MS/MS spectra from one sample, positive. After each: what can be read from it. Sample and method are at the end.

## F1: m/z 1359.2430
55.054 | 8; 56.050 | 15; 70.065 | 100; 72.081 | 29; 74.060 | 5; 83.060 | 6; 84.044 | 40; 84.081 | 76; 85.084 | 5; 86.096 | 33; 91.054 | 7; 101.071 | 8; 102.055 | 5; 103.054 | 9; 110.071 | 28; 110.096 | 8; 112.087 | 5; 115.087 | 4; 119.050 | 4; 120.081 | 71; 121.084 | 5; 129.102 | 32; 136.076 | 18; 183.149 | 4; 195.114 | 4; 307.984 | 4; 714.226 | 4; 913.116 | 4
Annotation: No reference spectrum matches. No confident formula. By mass alone: 136.076 C8H10NO+, 129.102 C6H13N2O+, 120.081 C8H10N+, 110.096 C7H12N+, 110.071 C5H8N3+, 103.054 C8H7+, 101.071 C4H9N2O+, 91.054 C7H7+, 86.096 C5H12N+, 84.081 C5H10N+, 84.044 C4H6NO+, 83.060 C4H7N2+, 72.081 C4H10N+, 70.065 C4H8N+, 56.050 C3H6N+, 55.054 C4H7+. Possible markers: 136.076 (tyrosine immonium), 120.081 (phenylalanine immonium), 110.071 (histidine immonium). Elutes at 5.0 min.

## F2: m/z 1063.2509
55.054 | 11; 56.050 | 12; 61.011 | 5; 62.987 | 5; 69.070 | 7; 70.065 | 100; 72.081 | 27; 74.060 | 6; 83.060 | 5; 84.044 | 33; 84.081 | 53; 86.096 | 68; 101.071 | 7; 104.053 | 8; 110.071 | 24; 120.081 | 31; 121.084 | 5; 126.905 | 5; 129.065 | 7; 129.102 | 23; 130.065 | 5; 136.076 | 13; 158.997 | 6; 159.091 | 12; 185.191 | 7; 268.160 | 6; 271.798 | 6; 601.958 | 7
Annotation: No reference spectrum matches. No confident formula. By mass alone: 159.091 C10H11N2+, 136.076 C8H10NO+, 130.065 C9H8N+, 129.102 C6H13N2O+, 129.065 C5H9N2O2+, 120.081 C8H10N+, 110.071 C5H8N3+, 101.071 C4H9N2O+, 86.096 C5H12N+, 84.081 C5H10N+, 84.044 C4H6NO+, 74.060 C3H8NO+, 72.081 C4H10N+, 70.065 C4H8N+, 69.070 C5H9+, 56.050 C3H6N+, 55.054 C4H7+. Possible markers: 120.081 (phenylalanine immonium), 110.071 (histidine immonium), 86.096 (leucine or isoleucine immonium). Elutes at 5.1 min.

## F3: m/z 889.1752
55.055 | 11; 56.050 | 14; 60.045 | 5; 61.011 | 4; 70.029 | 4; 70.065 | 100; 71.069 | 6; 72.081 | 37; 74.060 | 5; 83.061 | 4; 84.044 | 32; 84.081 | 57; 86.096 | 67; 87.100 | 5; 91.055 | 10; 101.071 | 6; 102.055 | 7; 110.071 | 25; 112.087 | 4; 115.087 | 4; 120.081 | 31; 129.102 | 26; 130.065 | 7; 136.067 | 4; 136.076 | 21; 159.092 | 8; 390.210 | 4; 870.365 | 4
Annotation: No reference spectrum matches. No confident formula. By mass alone: 159.092 C10H11N2+, 136.076 C8H10NO+, 130.065 C9H8N+, 129.102 C6H13N2O+, 120.081 C8H10N+, 110.071 C5H8N3+, 102.055 C4H8NO2+, 101.071 C4H9N2O+, 91.055 C7H7+, 86.096 C5H12N+, 84.081 C5H10N+, 84.044 C4H6NO+, 74.060 C3H8NO+, 72.081 C4H10N+, 70.065 C4H8N+, 56.050 C3H6N+, 55.055 C4H7+. Possible markers: 136.076 (tyrosine immonium), 120.081 (phenylalanine immonium), 110.071 (histidine immonium). Elutes at 5.1 min.

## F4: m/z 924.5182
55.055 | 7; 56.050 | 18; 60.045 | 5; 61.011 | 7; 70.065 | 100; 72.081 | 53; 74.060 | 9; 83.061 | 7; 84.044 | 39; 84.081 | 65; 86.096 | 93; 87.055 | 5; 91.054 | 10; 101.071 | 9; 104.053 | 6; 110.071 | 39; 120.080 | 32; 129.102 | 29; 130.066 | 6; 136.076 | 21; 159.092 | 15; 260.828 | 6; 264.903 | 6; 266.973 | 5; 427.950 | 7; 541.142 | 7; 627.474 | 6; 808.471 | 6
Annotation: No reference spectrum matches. No confident formula. By mass alone: 159.092 C10H11N2+, 136.076 C8H10NO+, 130.066 C9H8N+, 129.102 C6H13N2O+, 120.080 C8H10N+, 110.071 C5H8N3+, 101.071 C4H9N2O+, 91.054 C7H7+, 87.055 C3H7N2O+, 86.096 C5H12N+, 84.081 C5H10N+, 84.044 C4H6NO+, 83.061 C4H7N2+, 74.060 C3H8NO+, 72.081 C4H10N+, 70.065 C4H8N+, 56.050 C3H6N+, 55.055 C4H7+. Possible markers: 136.076 (tyrosine immonium), 120.080 (phenylalanine immonium), 110.071 (histidine immonium). Elutes at 5.1 min.

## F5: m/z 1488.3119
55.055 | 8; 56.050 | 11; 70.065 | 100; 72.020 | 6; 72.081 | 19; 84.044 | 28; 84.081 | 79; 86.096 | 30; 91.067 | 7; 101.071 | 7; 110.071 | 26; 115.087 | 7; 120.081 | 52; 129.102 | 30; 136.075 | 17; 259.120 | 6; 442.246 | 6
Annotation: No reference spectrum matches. No confident formula. By mass alone: 136.075 C8H10NO+, 129.102 C6H13N2O+, 120.081 C8H10N+, 115.087 C5H11N2O+, 110.071 C5H8N3+, 101.071 C4H9N2O+, 86.096 C5H12N+, 84.081 C5H10N+, 84.044 C4H6NO+, 72.081 C4H10N+, 70.065 C4H8N+, 56.050 C3H6N+, 55.055 C4H7+. Possible markers: 136.075 (tyrosine immonium), 120.081 (phenylalanine immonium), 110.071 (histidine immonium). Elutes at 5.0 min.

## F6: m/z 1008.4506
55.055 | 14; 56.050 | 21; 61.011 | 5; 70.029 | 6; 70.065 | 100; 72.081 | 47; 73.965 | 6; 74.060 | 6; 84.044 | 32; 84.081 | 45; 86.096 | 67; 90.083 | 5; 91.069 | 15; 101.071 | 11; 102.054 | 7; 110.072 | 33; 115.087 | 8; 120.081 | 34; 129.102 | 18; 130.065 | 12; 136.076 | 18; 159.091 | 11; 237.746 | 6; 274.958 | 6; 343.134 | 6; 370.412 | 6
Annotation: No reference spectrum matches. No confident formula. By mass alone: 159.091 C10H11N2+, 136.076 C8H10NO+, 130.065 C9H8N+, 129.102 C6H13N2O+, 120.081 C8H10N+, 115.087 C5H11N2O+, 102.054 C4H8NO2+, 101.071 C4H9N2O+, 86.096 C5H12N+, 84.081 C5H10N+, 84.044 C4H6NO+, 74.060 C3H8NO+, 72.081 C4H10N+, 70.065 C4H8N+, 70.029 C3H4NO+, 56.050 C3H6N+, 55.055 C4H7+. Possible markers: 136.076 (tyrosine immonium), 120.081 (phenylalanine immonium), 86.096 (leucine or isoleucine immonium). Elutes at 5.1 min.

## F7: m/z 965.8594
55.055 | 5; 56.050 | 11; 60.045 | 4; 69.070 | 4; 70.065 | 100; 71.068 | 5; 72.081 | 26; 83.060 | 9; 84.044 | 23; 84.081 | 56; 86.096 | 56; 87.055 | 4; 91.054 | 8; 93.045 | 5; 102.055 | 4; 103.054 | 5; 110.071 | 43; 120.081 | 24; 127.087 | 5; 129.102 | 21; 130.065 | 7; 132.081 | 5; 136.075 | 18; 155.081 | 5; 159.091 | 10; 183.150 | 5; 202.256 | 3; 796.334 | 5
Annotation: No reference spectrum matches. No confident formula. By mass alone: 159.091 C10H11N2+, 136.075 C8H10NO+, 130.065 C9H8N+, 129.102 C6H13N2O+, 120.081 C8H10N+, 110.071 C5H8N3+, 93.045 C5H5N2+, 91.054 C7H7+, 86.096 C5H12N+, 84.081 C5H10N+, 84.044 C4H6NO+, 83.060 C4H7N2+, 72.081 C4H10N+, 70.065 C4H8N+, 56.050 C3H6N+. Possible markers: 136.075 (tyrosine immonium), 120.081 (phenylalanine immonium), 110.071 (histidine immonium). Elutes at 5.0 min.

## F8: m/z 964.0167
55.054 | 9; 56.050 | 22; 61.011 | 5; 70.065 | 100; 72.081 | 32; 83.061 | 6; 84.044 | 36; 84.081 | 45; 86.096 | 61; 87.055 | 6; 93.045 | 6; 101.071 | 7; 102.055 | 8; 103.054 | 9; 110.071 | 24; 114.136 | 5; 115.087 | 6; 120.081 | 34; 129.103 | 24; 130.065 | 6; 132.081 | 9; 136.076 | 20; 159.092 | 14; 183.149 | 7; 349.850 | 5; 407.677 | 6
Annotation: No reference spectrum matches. No confident formula. By mass alone: 136.076 C8H10NO+, 132.081 C9H10N+, 130.065 C9H8N+, 129.103 C6H13N2O+, 120.081 C8H10N+, 115.087 C5H11N2O+, 110.071 C5H8N3+, 103.054 C8H7+, 102.055 C4H8NO2+, 101.071 C4H9N2O+, 93.045 C5H5N2+, 87.055 C3H7N2O+, 86.096 C5H12N+, 84.081 C5H10N+, 84.044 C4H6NO+, 83.061 C4H7N2+, 72.081 C4H10N+, 70.065 C4H8N+, 56.050 C3H6N+, 55.054 C4H7+. Possible markers: 136.076 (tyrosine immonium), 120.081 (phenylalanine immonium), 110.071 (histidine immonium). Elutes at 5.1 min.

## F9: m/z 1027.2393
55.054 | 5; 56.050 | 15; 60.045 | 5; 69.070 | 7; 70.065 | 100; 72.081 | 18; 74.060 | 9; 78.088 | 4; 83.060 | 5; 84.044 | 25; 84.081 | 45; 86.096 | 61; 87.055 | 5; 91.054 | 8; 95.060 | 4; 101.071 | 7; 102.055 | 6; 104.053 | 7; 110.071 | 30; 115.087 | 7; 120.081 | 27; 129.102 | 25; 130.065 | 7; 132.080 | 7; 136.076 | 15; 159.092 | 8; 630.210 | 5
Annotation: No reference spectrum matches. No confident formula. By mass alone: 159.092 C10H11N2+, 136.076 C8H10NO+, 132.080 C9H10N+, 130.065 C9H8N+, 120.081 C8H10N+, 115.087 C5H11N2O+, 110.071 C5H8N3+, 102.055 C4H8NO2+, 101.071 C4H9N2O+, 91.054 C7H7+, 87.055 C3H7N2O+, 86.096 C5H12N+, 84.081 C5H10N+, 84.044 C4H6NO+, 74.060 C3H8NO+, 72.081 C4H10N+, 70.065 C4H8N+, 69.070 C5H9+, 60.045 C2H6NO+, 56.050 C3H6N+, 55.054 C4H7+. Possible markers: 120.081 (phenylalanine immonium), 110.071 (histidine immonium), 86.096 (leucine or isoleucine immonium). Elutes at 5.1 min.

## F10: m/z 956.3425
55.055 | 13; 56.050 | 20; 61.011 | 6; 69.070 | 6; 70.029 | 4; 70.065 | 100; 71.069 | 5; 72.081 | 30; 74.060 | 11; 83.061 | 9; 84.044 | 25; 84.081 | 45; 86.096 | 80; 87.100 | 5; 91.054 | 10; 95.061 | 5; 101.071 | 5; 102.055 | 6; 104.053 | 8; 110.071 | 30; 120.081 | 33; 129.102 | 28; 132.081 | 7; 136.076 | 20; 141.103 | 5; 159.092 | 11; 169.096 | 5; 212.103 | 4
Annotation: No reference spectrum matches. No confident formula. By mass alone: 159.092 C10H11N2+, 136.076 C8H10NO+, 132.081 C9H10N+, 120.081 C8H10N+, 110.071 C5H8N3+, 102.055 C4H8NO2+, 91.054 C7H7+, 86.096 C5H12N+, 84.081 C5H10N+, 84.044 C4H6NO+, 83.061 C4H7N2+, 74.060 C3H8NO+, 72.081 C4H10N+, 70.065 C4H8N+, 69.070 C5H9+, 56.050 C3H6N+, 55.055 C4H7+. Possible markers: 136.076 (tyrosine immonium), 120.081 (phenylalanine immonium), 110.071 (histidine immonium). Elutes at 5.1 min.

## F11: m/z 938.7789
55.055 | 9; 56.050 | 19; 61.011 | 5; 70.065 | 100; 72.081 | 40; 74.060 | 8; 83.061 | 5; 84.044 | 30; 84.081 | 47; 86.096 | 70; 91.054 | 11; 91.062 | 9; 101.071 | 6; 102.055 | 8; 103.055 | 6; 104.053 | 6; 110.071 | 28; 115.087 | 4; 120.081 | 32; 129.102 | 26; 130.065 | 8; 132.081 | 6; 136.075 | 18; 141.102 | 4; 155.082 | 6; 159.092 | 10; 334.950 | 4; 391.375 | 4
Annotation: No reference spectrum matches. No confident formula. By mass alone: 159.092 C10H11N2+, 136.075 C8H10NO+, 132.081 C9H10N+, 130.065 C9H8N+, 129.102 C6H13N2O+, 120.081 C8H10N+, 110.071 C5H8N3+, 103.055 C8H7+, 102.055 C4H8NO2+, 101.071 C4H9N2O+, 91.054 C7H7+, 86.096 C5H12N+, 84.081 C5H10N+, 84.044 C4H6NO+, 83.061 C4H7N2+, 74.060 C3H8NO+, 72.081 C4H10N+, 70.065 C4H8N+, 56.050 C3H6N+, 55.055 C4H7+. Possible markers: 136.075 (tyrosine immonium), 120.081 (phenylalanine immonium), 110.071 (histidine immonium). Elutes at 5.1 min.

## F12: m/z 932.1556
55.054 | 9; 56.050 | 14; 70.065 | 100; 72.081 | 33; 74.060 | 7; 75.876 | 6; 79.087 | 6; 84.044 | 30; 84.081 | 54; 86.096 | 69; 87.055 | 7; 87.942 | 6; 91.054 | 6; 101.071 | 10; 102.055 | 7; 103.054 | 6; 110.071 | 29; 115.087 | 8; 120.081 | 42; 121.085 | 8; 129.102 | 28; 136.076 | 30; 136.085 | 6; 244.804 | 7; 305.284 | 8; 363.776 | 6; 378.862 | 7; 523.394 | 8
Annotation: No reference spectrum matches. No confident formula. By mass alone: 136.076 C8H10NO+, 129.102 C6H13N2O+, 120.081 C8H10N+, 115.087 C5H11N2O+, 110.071 C5H8N3+, 103.054 C8H7+, 102.055 C4H8NO2+, 101.071 C4H9N2O+, 91.054 C7H7+, 87.055 C3H7N2O+, 86.096 C5H12N+, 84.081 C5H10N+, 84.044 C4H6NO+, 74.060 C3H8NO+, 72.081 C4H10N+, 70.065 C4H8N+, 56.050 C3H6N+, 55.054 C4H7+. Possible markers: 136.076 (tyrosine immonium), 120.081 (phenylalanine immonium), 110.071 (histidine immonium). Elutes at 5.0 min.

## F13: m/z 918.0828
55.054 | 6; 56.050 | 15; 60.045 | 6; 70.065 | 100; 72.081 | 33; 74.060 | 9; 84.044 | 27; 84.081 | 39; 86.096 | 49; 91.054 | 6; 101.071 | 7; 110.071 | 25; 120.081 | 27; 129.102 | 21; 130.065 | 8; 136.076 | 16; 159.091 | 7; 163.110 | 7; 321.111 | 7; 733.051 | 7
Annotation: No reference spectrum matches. No confident formula. By mass alone: 159.091 C10H11N2+, 136.076 C8H10NO+, 130.065 C9H8N+, 120.081 C8H10N+, 101.071 C4H9N2O+, 91.054 C7H7+, 86.096 C5H12N+, 84.081 C5H10N+, 84.044 C4H6NO+, 74.060 C3H8NO+, 72.081 C4H10N+, 70.065 C4H8N+, 60.045 C2H6NO+, 56.050 C3H6N+, 55.054 C4H7+. Possible markers: 136.076 (tyrosine immonium), 120.081 (phenylalanine immonium), 86.096 (leucine or isoleucine immonium). Elutes at 5.1 min.

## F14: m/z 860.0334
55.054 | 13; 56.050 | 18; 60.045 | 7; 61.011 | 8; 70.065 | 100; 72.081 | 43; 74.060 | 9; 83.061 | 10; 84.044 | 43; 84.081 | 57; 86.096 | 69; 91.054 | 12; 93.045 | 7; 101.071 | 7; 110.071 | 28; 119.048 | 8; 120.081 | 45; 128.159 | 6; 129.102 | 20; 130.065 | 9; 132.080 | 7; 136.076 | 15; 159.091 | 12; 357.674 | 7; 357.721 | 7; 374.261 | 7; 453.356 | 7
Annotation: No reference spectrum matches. No confident formula. By mass alone: 159.091 C10H11N2+, 136.076 C8H10NO+, 132.080 C9H10N+, 130.065 C9H8N+, 129.102 C6H13N2O+, 120.081 C8H10N+, 110.071 C5H8N3+, 101.071 C4H9N2O+, 93.045 C5H5N2+, 91.054 C7H7+, 86.096 C5H12N+, 84.081 C5H10N+, 84.044 C4H6NO+, 83.061 C4H7N2+, 74.060 C3H8NO+, 72.081 C4H10N+, 70.065 C4H8N+, 60.045 C2H6NO+, 56.050 C3H6N+, 55.054 C4H7+. Possible markers: 136.076 (tyrosine immonium), 120.081 (phenylalanine immonium), 110.071 (histidine immonium). Elutes at 5.0 min.

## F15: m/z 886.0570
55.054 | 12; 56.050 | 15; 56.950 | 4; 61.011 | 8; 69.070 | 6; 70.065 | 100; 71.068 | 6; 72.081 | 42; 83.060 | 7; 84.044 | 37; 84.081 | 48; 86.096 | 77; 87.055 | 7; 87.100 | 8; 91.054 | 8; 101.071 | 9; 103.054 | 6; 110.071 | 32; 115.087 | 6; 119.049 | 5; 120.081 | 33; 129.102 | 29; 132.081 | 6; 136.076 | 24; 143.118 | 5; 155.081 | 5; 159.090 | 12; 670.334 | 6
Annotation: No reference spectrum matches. No confident formula. By mass alone: 143.118 C7H15N2O+, 136.076 C8H10NO+, 132.081 C9H10N+, 129.102 C6H13N2O+, 120.081 C8H10N+, 115.087 C5H11N2O+, 103.054 C8H7+, 101.071 C4H9N2O+, 91.054 C7H7+, 87.055 C3H7N2O+, 86.096 C5H12N+, 84.081 C5H10N+, 84.044 C4H6NO+, 83.060 C4H7N2+, 72.081 C4H10N+, 70.065 C4H8N+, 69.070 C5H9+, 56.050 C3H6N+, 55.054 C4H7+. Possible markers: 136.076 (tyrosine immonium), 120.081 (phenylalanine immonium), 86.096 (leucine or isoleucine immonium). Elutes at 5.0 min.

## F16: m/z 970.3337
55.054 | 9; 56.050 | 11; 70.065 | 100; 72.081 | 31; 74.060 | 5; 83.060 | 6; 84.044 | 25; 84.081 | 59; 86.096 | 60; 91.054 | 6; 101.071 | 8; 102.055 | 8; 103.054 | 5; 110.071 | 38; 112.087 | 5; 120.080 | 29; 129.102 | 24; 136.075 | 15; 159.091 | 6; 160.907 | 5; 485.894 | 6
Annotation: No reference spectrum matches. No confident formula. By mass alone: 159.091 C10H11N2+, 136.075 C8H10NO+, 129.102 C6H13N2O+, 120.080 C8H10N+, 110.071 C5H8N3+, 103.054 C8H7+, 102.055 C4H8NO2+, 101.071 C4H9N2O+, 91.054 C7H7+, 86.096 C5H12N+, 84.081 C5H10N+, 84.044 C4H6NO+, 83.060 C4H7N2+, 72.081 C4H10N+, 70.065 C4H8N+, 56.050 C3H6N+, 55.054 C4H7+. Possible markers: 120.080 (phenylalanine immonium), 110.071 (histidine immonium), 86.096 (leucine or isoleucine immonium). Elutes at 5.0 min.

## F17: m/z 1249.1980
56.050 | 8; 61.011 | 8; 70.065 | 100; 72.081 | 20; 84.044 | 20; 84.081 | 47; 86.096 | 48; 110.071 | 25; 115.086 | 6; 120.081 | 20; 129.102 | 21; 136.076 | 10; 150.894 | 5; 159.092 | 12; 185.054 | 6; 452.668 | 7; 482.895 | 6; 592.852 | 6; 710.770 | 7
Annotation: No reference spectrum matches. No confident formula. By mass alone: 159.092 C10H11N2+, 136.076 C8H10NO+, 129.102 C6H13N2O+, 120.081 C8H10N+, 115.086 C5H11N2O+, 110.071 C5H8N3+, 86.096 C5H12N+, 84.081 C5H10N+, 84.044 C4H6NO+, 72.081 C4H10N+, 70.065 C4H8N+, 56.050 C3H6N+. Possible markers: 120.081 (phenylalanine immonium), 110.071 (histidine immonium), 86.096 (leucine or isoleucine immonium). Elutes at 5.1 min.

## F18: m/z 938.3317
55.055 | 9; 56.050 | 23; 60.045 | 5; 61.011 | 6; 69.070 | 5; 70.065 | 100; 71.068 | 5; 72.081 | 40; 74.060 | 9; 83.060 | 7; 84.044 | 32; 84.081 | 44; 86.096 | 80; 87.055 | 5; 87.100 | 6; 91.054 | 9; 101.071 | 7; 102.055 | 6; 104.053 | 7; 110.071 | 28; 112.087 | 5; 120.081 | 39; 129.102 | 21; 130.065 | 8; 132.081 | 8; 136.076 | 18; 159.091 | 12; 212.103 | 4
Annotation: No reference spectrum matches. No confident formula. By mass alone: 159.091 C10H11N2+, 136.076 C8H10NO+, 132.081 C9H10N+, 130.065 C9H8N+, 129.102 C6H13N2O+, 120.081 C8H10N+, 110.071 C5H8N3+, 102.055 C4H8NO2+, 101.071 C4H9N2O+, 91.054 C7H7+, 86.096 C5H12N+, 84.081 C5H10N+, 84.044 C4H6NO+, 83.060 C4H7N2+, 74.060 C3H8NO+, 72.081 C4H10N+, 70.065 C4H8N+, 60.045 C2H6NO+, 56.050 C3H6N+, 55.055 C4H7+. Possible markers: 136.076 (tyrosine immonium), 120.081 (phenylalanine immonium), 110.071 (histidine immonium). Elutes at 5.0 min.

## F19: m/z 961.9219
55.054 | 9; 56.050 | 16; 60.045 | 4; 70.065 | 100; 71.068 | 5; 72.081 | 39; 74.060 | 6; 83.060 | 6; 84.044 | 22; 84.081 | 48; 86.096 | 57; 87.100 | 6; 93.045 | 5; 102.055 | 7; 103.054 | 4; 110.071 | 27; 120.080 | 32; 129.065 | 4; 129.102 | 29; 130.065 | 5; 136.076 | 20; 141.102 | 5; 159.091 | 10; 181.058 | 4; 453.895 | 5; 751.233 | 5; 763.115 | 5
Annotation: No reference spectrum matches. No confident formula. By mass alone: 159.091 C10H11N2+, 136.076 C8H10NO+, 130.065 C9H8N+, 129.102 C6H13N2O+, 120.080 C8H10N+, 110.071 C5H8N3+, 102.055 C4H8NO2+, 86.096 C5H12N+, 84.081 C5H10N+, 84.044 C4H6NO+, 83.060 C4H7N2+, 74.060 C3H8NO+, 72.081 C4H10N+, 70.065 C4H8N+, 56.050 C3H6N+, 55.054 C4H7+. Possible markers: 136.076 (tyrosine immonium), 120.080 (phenylalanine immonium), 110.071 (histidine immonium). Elutes at 5.0 min.

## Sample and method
Organism or sample type: Mus musculus
Mass spectrometer: Q Exactive
This injection: extract: 70% methanol; genotype: wild type; material: cecum
Data set: BAAT knockout mouse metabolome
MassIVE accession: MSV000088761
